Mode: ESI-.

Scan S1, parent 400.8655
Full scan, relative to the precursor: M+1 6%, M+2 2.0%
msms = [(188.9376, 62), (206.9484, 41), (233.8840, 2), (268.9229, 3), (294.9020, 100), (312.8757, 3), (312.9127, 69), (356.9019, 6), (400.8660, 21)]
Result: Reads as inorganic or metal-containing ion. Retention time: 0.2 min. Energy setting: 35.

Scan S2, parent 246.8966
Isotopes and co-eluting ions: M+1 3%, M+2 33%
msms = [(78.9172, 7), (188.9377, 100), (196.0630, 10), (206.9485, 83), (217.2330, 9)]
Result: Reads as inorganic or metal-containing ion. Retention time: 1.0 min. Energy setting: 35.

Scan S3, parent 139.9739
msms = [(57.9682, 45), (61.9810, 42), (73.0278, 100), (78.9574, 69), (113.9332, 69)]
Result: Reads as inorganic or metal-containing ion. The spectrum may be mixed. Retention time: 3.2 min. Energy setting: 35.

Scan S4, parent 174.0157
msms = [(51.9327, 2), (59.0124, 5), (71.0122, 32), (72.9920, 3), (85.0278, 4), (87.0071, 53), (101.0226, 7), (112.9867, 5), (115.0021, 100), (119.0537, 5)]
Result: Ranked ion formulas (unconfirmed): C4H4N3O5-, score 0.35. Retention time: 6.3 min. Energy setting: 35.

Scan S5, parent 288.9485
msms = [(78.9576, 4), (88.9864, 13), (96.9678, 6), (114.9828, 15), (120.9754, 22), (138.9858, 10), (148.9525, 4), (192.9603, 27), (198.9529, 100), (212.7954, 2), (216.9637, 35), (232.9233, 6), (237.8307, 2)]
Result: Reads as inorganic or metal-containing ion. Retention time: 9.6 min. Energy setting: 35.

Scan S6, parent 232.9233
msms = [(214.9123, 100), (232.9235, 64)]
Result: Reads as inorganic or metal-containing ion. Retention time: 10.3 min. Energy setting: 35.

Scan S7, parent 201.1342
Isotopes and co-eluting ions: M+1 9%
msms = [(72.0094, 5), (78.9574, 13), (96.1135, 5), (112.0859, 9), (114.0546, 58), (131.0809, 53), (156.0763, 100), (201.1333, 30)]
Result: Precursor loses C2H7N to 156.0763. Fragments with one fitting formula: 72.0094 C2H2NO2-. Retention time: 11.1 min. Energy setting: 35.

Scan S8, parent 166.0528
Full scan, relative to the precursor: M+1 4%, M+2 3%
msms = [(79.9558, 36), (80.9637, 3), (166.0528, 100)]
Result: Tentative composition C7H9N3P-. May be an in-source fragment. Retention time: 11.4 min. Energy setting: 35.

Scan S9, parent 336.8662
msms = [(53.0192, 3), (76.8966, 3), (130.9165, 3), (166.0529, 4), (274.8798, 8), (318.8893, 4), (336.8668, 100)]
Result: Reads as inorganic or metal-containing ion. Retention time: 16.9 min. Energy setting: 35.

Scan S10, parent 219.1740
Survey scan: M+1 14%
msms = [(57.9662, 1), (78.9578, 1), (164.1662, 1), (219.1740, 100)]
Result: Tentative composition C15H23O-. This scan alone may not settle the call. Retention time: 17.1 min. Energy setting: 35.

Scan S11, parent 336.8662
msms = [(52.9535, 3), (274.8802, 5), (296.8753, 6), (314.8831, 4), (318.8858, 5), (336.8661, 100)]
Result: Reads as inorganic or metal-containing ion. Retention time: 17.9 min. Energy setting: 35.

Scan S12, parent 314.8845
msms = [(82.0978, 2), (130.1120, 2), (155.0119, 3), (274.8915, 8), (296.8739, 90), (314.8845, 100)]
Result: Reads as inorganic or metal-containing ion. Retention time: 21.0 min. Energy setting: 35.

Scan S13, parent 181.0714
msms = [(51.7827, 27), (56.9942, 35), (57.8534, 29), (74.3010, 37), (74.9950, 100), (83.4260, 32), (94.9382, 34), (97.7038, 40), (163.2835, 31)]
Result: Tentative composition C6H13O6-. Much of the strong signal is not assigned to this ion. The spectrum may be mixed. Retention time: 22.9 min. Energy setting: 35.

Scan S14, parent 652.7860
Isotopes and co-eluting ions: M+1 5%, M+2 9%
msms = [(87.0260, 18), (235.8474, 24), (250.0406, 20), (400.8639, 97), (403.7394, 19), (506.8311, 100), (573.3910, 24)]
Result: Reads as inorganic or metal-containing ion. Retention time: 26.0 min. Energy setting: 35.

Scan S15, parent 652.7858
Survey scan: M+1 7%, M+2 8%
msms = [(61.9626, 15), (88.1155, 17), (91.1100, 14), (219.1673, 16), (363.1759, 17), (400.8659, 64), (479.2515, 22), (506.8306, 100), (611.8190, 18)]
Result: Reads as inorganic or metal-containing ion. This scan alone may not settle the call. Retention time: 26.4 min. Energy setting: 35.

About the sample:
Organism: Mus musculus
Mass spectrometer: Thermo Q Exactive Orbitrap
This injection: method: HILIC, polarity switching, 13C-glucose tracing; genotype: Akita (diabetic dam); material: placenta; chromatography: HILIC; SeQuant ZIC-HILIC (150 x 2.1mm,5um)
Project: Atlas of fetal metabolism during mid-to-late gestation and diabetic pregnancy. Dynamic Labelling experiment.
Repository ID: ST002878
